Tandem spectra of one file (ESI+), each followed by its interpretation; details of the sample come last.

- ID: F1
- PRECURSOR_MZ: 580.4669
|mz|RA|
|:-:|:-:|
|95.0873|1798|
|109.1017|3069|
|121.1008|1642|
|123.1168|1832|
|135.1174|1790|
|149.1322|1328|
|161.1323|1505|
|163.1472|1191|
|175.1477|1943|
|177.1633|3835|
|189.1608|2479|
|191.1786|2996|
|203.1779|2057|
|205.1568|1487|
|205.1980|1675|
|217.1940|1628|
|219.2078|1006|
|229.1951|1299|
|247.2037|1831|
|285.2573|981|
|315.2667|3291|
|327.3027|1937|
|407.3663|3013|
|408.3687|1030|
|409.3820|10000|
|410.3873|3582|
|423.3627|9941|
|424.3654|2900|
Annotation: By mass alone: 109.1017 C8H13+. Formula candidates: C33H62N3O5+, score 0.09. Elutes at 1124 s.

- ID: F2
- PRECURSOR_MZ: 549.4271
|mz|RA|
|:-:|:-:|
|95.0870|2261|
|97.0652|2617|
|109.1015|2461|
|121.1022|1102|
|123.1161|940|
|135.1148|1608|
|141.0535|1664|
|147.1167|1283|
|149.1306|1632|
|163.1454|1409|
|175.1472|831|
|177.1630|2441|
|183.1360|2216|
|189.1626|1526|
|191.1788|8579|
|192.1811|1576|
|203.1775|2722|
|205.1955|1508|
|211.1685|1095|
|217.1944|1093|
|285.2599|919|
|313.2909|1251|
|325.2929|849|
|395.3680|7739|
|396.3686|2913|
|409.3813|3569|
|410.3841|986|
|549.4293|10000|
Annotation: By mass alone: 109.1015 C8H13+, 95.0870 C7H11+. Formula candidates: C32H57N2O5+, score 0.29. Elutes at 1133 s.

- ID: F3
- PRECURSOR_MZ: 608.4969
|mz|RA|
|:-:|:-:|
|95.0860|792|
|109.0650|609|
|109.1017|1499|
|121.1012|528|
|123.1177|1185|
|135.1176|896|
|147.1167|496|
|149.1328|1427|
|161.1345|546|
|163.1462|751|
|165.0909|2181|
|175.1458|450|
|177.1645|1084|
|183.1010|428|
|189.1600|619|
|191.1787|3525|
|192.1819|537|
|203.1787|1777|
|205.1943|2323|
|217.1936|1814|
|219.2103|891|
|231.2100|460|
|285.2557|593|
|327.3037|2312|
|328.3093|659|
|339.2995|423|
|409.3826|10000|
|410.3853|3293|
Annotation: By mass alone: 109.1017 C8H13+, 95.0860 C7H11+. Formula candidates: C35H66N3O5+, score 0.09. Elutes at 1134 s.

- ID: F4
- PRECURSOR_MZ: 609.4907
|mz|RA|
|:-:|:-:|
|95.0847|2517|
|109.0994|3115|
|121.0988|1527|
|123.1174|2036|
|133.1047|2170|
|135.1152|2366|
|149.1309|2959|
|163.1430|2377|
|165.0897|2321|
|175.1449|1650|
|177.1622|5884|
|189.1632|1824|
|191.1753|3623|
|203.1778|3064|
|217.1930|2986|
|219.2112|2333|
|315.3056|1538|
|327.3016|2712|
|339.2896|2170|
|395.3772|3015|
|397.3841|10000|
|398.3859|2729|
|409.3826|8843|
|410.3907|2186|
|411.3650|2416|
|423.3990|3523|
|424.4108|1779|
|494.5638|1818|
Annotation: Best ion formula, uncertain: C40H65O4+. Another ion of the same compound would help confirm this. Estimated probability 0.68. Elutes at 1128 s.
Peak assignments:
- m/z 423.3990 C31H51+
- m/z 411.3650 C29H47O+
- m/z 409.3826 C30H49+
- m/z 397.3841 C29H49+
- m/z 339.2896 C21H39O3+
- m/z 327.3016 C24H39+
- m/z 315.3056 C23H39+
- m/z 219.2112 C16H27+
- m/z 217.1930 C16H25+
- m/z 203.1778 C15H23+
- m/z 189.1632 C14H21+
- m/z 177.1622 C13H21+
- m/z 165.0897 C10H13O2+
- m/z 109.0994 C8H13+
- m/z 95.0847 C7H11+

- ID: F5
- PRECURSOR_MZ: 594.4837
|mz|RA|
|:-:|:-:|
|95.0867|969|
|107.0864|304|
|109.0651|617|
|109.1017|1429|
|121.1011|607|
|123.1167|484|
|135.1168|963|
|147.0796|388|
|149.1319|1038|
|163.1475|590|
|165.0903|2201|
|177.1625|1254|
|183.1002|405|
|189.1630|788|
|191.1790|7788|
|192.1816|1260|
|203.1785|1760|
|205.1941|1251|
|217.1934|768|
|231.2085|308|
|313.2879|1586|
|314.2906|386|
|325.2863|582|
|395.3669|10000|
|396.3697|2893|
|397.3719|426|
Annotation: Best ion formula, uncertain: C39H64NO3+. Estimated probability 0.75. Elutes at 1117 s.
Peak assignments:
- m/z 395.3669 C29H47+
- m/z 325.2863 C24H37+
- m/z 313.2879 C23H37+
- m/z 217.1934 C16H25+
- m/z 205.1941 C15H25+
- m/z 203.1785 C15H23+
- m/z 189.1630 C14H21+
- m/z 183.1002 C10H15O3+
- m/z 177.1625 C13H21+
- m/z 165.0903 C10H13O2+
- m/z 109.1017 C8H13+
- m/z 109.0651 C7H9O+
- m/z 95.0867 C7H11+

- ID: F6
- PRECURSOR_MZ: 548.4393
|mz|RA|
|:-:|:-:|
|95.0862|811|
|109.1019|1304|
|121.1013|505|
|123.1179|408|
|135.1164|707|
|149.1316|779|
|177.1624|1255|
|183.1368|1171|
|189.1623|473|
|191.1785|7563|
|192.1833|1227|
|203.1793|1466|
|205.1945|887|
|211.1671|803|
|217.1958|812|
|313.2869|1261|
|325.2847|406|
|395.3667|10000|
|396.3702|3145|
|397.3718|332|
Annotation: By mass alone: 109.1019 C8H13+, 95.0862 C7H11+. Elutes at 1130 s.

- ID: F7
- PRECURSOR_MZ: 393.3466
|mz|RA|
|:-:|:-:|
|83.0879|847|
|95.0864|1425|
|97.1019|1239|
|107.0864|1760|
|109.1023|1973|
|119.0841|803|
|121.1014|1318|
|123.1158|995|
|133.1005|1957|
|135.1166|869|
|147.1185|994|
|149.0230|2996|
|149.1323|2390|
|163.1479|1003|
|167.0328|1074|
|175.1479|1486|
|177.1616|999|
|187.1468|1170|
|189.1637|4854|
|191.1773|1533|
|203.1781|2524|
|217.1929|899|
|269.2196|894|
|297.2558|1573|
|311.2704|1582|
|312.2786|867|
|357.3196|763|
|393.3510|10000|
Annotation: Best ion formula, uncertain: C29H45+. Estimated probability 0.75. Elutes at 1136 s.
Peak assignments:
- m/z 393.3510 C29H45+ precursor
- m/z 311.2704 C23H35+ loss of C6H10
- m/z 297.2558 C22H33+ loss of C7H12
- m/z 217.1929 C16H25+
- m/z 203.1781 C15H23+
- m/z 189.1637 C14H21+
- m/z 187.1468 C14H19+
- m/z 177.1616 C13H21+
- m/z 133.1005 C10H13+
- m/z 119.0841 C9H11+
- m/z 109.1023 C8H13+
- m/z 107.0864 C8H11+
- m/z 97.1019 C7H13+
- m/z 95.0864 C7H11+

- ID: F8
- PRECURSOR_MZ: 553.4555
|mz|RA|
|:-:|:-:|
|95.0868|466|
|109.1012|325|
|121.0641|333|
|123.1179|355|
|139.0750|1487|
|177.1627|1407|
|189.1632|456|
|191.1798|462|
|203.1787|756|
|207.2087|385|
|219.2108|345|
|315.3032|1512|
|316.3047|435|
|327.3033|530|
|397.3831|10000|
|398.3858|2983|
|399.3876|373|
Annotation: Formula candidates: C32H61N2O5+, score 0.20. Elutes at 1122 s.

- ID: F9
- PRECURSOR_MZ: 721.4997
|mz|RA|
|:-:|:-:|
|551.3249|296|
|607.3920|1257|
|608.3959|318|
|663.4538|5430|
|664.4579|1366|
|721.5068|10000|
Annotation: Formula candidates: C40H69N2O9+, score 0.15. Elutes at 1119 s.

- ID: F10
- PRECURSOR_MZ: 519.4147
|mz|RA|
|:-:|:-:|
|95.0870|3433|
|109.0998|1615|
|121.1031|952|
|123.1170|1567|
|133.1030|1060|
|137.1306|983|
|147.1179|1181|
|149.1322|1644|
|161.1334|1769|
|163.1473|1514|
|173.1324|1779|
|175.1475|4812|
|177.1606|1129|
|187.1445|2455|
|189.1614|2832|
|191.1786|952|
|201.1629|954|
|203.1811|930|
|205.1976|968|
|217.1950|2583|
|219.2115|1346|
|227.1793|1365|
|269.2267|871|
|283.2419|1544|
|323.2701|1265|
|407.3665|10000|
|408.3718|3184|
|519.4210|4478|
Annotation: By mass alone: 95.0870 C7H11+. Formula candidates: C31H55N2O4+, score 0.32. Elutes at 1127 s.

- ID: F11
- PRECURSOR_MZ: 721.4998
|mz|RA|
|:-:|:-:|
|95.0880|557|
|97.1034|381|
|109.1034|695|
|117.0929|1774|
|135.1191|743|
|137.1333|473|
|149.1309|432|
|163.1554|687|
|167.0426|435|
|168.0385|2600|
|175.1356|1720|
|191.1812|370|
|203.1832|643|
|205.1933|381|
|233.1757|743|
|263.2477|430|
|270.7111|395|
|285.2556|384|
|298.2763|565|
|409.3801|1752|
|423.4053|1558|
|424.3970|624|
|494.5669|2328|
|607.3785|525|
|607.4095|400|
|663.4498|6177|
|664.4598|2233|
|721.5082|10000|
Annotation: By mass alone: 137.1333 C10H17+. Elutes at 1124 s.

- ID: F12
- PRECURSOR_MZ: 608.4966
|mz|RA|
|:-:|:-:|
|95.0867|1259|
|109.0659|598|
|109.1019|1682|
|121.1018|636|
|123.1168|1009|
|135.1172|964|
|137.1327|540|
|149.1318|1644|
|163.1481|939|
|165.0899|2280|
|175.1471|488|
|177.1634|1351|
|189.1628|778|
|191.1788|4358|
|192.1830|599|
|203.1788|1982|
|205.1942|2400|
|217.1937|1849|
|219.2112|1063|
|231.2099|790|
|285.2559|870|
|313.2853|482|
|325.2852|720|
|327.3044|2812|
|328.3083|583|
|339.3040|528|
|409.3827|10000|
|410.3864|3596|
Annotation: By mass alone: 137.1327 C10H17+, 109.1019 C8H13+, 95.0867 C7H11+. Elutes at 1135 s.

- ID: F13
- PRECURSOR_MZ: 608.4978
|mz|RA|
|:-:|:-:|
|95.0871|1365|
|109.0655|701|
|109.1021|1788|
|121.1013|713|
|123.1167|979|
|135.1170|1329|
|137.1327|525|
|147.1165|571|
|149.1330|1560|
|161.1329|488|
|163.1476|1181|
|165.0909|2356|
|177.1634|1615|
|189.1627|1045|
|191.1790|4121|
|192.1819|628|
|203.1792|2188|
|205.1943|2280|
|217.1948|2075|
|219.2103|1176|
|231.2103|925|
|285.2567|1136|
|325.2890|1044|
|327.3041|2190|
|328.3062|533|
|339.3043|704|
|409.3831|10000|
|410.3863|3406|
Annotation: By mass alone: 137.1327 C10H17+, 109.1021 C8H13+, 95.0871 C7H11+. Formula candidates: C40H66NO3+, score 0.10. Elutes at 1137 s.

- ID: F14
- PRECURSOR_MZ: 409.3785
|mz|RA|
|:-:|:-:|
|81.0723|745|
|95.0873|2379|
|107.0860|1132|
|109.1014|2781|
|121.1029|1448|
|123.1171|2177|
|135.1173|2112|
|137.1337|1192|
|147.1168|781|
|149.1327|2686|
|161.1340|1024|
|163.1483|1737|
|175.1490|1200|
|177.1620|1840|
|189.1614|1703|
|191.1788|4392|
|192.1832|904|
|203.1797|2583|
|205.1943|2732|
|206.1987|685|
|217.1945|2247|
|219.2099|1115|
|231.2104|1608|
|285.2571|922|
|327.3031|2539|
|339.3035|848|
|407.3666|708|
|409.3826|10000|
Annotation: Best ion formula, uncertain: C30H49+. This scan alone may not settle the call. Estimated probability 0.76. Elutes at 1137 s.
Peak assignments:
- m/z 409.3826 C30H49+ precursor
- m/z 339.3035 C25H39+ loss of C5H10
- m/z 327.3031 C24H39+ loss of C6H10
- m/z 285.2571 C21H33+
- m/z 231.2104 C17H27+
- m/z 219.2099 C16H27+
- m/z 217.1945 C16H25+
- m/z 205.1943 C15H25+
- m/z 203.1797 C15H23+
- m/z 189.1614 C14H21+
- m/z 177.1620 C13H21+
- m/z 147.1168 C11H15+
- m/z 137.1337 C10H17+
- m/z 109.1014 C8H13+
- m/z 107.0860 C8H11+

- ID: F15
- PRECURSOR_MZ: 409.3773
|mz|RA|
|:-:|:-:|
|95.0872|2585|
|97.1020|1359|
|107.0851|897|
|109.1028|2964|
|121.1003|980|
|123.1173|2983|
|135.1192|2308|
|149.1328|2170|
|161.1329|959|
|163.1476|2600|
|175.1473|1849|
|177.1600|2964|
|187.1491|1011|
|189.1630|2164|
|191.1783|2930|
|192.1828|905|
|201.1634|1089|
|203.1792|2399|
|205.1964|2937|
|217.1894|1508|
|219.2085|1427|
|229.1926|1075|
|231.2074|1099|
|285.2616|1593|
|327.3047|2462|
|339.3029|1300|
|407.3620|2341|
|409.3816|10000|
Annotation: By mass alone: 109.1028 C8H13+, 97.1020 C7H13+, 95.0872 C7H11+. Formula candidates: C25H49N2O2+, score 0.44. Elutes at 1124 s.

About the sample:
Source given for the study: eudicotyledons
Mass spectrometer: Maxis II q-TOF
Preparation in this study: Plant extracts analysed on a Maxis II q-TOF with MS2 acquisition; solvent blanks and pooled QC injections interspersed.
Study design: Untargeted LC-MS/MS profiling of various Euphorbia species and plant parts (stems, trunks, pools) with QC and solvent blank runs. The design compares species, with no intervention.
Study: Various plant parts
Tags: Euphorbia, LC-MS
